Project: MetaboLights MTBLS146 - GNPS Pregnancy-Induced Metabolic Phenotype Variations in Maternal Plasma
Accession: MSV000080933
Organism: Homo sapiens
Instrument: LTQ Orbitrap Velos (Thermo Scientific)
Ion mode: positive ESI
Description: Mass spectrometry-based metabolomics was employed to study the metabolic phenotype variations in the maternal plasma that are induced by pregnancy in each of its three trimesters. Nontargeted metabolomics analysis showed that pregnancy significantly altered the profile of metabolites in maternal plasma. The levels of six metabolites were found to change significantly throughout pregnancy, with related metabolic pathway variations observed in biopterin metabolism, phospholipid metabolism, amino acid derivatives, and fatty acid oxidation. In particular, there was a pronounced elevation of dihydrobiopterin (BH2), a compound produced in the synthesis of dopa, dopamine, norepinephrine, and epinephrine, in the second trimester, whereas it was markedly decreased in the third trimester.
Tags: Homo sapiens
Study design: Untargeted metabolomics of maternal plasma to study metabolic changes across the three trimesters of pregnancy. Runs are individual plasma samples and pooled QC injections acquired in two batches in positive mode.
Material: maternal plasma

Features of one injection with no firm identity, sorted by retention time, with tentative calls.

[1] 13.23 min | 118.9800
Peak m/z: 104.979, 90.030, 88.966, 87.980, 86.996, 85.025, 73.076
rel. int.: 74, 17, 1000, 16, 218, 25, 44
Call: Reads as inorganic or metal-containing ion. This scan alone may not settle the call. (p = 0.78)

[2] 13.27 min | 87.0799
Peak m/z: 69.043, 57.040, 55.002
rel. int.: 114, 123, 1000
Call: Best ion formula, uncertain: C5H11O+. This scan alone may not settle the call. Much of the strong signal is not assigned to this ion.

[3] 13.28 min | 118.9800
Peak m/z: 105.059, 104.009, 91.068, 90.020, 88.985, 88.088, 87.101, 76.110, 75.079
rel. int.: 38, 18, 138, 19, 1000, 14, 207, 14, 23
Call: Reads as inorganic or metal-containing ion. This scan alone may not settle the call. (p = 0.78)

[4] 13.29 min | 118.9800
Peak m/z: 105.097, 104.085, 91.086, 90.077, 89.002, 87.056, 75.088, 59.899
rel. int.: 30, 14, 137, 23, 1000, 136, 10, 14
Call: Reads as inorganic or metal-containing ion. This scan alone may not settle the call. (p = 0.78)

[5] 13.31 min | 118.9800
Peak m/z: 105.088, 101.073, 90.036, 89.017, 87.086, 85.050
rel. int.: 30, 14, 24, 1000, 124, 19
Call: Reads as inorganic or metal-containing ion. This scan alone may not settle the call. (p = 0.78)

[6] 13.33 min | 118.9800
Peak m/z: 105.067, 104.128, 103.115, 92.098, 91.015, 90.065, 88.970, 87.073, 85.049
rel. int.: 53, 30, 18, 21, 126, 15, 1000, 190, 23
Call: Reads as inorganic or metal-containing ion. This scan alone may not settle the call. (p = 0.78)

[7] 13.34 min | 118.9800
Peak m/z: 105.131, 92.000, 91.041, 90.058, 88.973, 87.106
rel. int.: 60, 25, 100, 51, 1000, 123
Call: Reads as inorganic or metal-containing ion. This scan alone may not settle the call. (p = 0.78)

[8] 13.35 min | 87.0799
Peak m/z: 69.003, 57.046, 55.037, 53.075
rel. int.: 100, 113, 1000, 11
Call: Best ion formula, uncertain: C5H11O+. This scan alone may not settle the call. Much of the strong signal is not assigned to this ion.

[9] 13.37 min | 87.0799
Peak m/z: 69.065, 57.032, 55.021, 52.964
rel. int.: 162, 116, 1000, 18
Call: Best ion formula, uncertain: C5H11O+. This scan alone may not settle the call. Much of the strong signal is not assigned to this ion.

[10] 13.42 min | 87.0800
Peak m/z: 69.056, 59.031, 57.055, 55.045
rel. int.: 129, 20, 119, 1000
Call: Best ion formula, uncertain: C5H11O+. This scan alone may not settle the call. Much of the strong signal is not assigned to this ion.

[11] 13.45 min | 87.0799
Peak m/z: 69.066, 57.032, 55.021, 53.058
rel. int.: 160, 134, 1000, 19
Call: Best ion formula, uncertain: C5H11O+. This scan alone may not settle the call. Much of the strong signal is not assigned to this ion.

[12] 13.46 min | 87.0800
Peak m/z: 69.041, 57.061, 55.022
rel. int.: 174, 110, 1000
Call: Best ion formula, uncertain: C5H11O+. This scan alone may not settle the call. Much of the strong signal is not assigned to this ion.

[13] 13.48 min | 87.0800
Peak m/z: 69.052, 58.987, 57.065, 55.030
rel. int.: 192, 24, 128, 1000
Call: Best ion formula, uncertain: C5H11O+. This scan alone may not settle the call. Much of the strong signal is not assigned to this ion.

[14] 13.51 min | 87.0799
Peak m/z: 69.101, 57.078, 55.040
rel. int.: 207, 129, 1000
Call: Best ion formula, uncertain: C5H11O+. This scan alone may not settle the call. Much of the strong signal is not assigned to this ion.

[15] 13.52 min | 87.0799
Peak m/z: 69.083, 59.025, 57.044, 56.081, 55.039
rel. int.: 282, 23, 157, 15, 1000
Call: Best ion formula, uncertain: C5H11O+. This scan alone may not settle the call. Much of the strong signal is not assigned to this ion.

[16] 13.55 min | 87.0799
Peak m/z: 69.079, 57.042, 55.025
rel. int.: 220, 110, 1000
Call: Best ion formula, uncertain: C5H11O+. This scan alone may not settle the call. Much of the strong signal is not assigned to this ion.
